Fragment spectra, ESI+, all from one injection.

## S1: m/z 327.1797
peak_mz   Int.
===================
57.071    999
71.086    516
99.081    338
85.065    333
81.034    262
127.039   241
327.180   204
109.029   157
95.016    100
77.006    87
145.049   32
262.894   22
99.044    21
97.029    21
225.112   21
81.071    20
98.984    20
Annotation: Tentative formulas, best first: C17H27O6+, score 0.76. If right, neutral C17H26O6, [M+H]+. Assuming C17H27O6+: fragments: 127.039 C6H7O3+, 109.029 C6H5O2+, 99.081 C6H11O+, 85.065 C5H9O+, 81.034 C5H5O+, 71.086 C5H11+, 57.071 C4H9+. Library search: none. RT = 13.0 min

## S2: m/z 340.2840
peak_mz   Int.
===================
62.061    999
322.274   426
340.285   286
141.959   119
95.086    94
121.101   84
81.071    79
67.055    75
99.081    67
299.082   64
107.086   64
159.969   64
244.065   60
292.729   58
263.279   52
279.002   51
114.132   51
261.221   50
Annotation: A weak lead: NAE 18:2;O, C20H37NO3, [M+H]+. Estimated probability 0.52. RT = 13.0 min.
Peaks:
62.061: C2H8NO+
67.055: C5H7+
81.071: C6H9+
95.086: C7H11+
99.081: C6H11O+
107.086: C8H11+
121.101: C9H13+
322.274: C20H36NO2+ (H2O lost)
340.285: precursor

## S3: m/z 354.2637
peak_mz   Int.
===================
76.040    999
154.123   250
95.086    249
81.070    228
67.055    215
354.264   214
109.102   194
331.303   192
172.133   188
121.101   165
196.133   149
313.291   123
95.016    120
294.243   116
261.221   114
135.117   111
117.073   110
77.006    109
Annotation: Likely the lipid FA 18:2;O amide of glycine (C20H35NO4, [M+H]+). Estimated probability 0.76. RT = 13.1 min.
Peaks:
67.055: C5H7+
76.040: C2H6NO2+
81.070: C6H9+
95.086: C7H11+
109.102: C8H13+
121.101: C9H13+
135.117: C10H15+
154.123: C9H16NO+
172.133: C9H18NO2+
196.133: C11H18NO2+
294.243: C18H32NO2+ (C2H4O2 lost)
354.264: precursor

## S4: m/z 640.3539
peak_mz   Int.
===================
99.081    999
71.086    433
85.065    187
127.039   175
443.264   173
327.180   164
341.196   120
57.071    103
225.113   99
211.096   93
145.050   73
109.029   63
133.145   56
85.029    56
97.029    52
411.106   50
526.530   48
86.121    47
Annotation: Tentatively CCC(C)CC(=O)OC1C(CO)OC(OC2(CO)OC(CO)C(O)C2O)C(OC(=O)C(C)CC)C1OC(=O)CC(C)CC or a related isomer (C29H50O14, [M+NH4]+). Estimated probability 0.52. RT = 13.3 min.
Ranked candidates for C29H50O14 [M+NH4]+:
0.10 CCC(C)CC(=O)OC1C(CO)OC(OC2(CO)OC(CO)C(O)C2O)C(OC(=O)C(C)CC)C1OC(=O)CC(C)CC
0.08 O-acyl sugar AS5, CCCC(C)C(=O)OC1C(CO)OC(OC2(CO)OC(CO)C(O)C2O)C(OC(=O)C(C)CCC)C1OC(=O)C(C)CC
0.08 CCC(C)CC(=O)OC1C(OC2(CO)OC(CO)C(O)C2O)OC(CO)C(OC(=O)C(C)CC)C1OC(=O)CC(C)CC
0.74 not listed
Peaks:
57.071: C4H9+
71.086: C5H11+
85.029: C4H5O2+
85.065: C5H9O+
97.029: C5H5O2+
99.081: C6H11O+
109.029: C6H5O2+
127.039: C6H7O3+
145.050: C6H9O4+
225.113: C12H17O4+
341.196: C18H29O6+
443.264: C23H39O8+

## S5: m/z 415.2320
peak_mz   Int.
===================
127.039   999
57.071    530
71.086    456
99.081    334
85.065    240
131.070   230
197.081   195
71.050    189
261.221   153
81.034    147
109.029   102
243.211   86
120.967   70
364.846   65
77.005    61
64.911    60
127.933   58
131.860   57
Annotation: Tentative composition C21H35O8+. Estimated probability 0.52. RT = 13.4 min.
Peaks:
57.071: C4H9+
71.050: C4H7O+
71.086: C5H11+
81.034: C5H5O+
85.065: C5H9O+
99.081: C6H11O+
109.029: C6H5O2+
127.039: C6H7O3+
131.070: C6H11O3+
197.081: C10H13O4+
243.211: C18H27+
261.221: C18H29O+

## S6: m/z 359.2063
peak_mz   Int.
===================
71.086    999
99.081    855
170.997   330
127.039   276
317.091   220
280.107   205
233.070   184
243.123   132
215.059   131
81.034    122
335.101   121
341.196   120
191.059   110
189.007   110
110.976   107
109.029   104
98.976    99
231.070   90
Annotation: Ion C18H31O7+, likely [M+H]+ of C18H30O7; structure open. Estimated probability 0.77. RT = 13.4 min.
Peaks:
71.086: C5H11+
81.034: C5H5O+
99.081: C6H11O+
109.029: C6H5O2+
127.039: C6H7O3+
243.123: C12H19O5+
341.196: C18H29O6+ (H2O lost)

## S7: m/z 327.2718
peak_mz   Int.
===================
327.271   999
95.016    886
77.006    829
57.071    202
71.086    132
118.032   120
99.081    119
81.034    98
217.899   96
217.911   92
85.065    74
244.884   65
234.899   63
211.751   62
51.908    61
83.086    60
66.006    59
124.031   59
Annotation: Fragments with one fitting formula: 99.081 C6H11O+, 85.065 C5H9O+, 83.086 C6H11+, 81.034 C5H5O+, 71.086 C5H11+, 57.071 C4H9+. Formula: undetermined. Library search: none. RT = 13.5 min

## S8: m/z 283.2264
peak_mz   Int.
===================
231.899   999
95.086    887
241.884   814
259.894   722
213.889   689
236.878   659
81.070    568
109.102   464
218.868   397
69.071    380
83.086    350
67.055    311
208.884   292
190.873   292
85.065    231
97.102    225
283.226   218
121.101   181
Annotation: The ion is C17H31O3+. RT = 13.5 min

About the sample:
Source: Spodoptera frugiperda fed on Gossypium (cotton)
Mass spectrometer: Q Exactive
Preparation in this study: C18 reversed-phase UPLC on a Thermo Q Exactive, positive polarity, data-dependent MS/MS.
Material: larval faeces
Method: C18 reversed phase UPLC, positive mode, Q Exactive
Dataset: Massive Cotton pos gutcontent faeces
MassIVE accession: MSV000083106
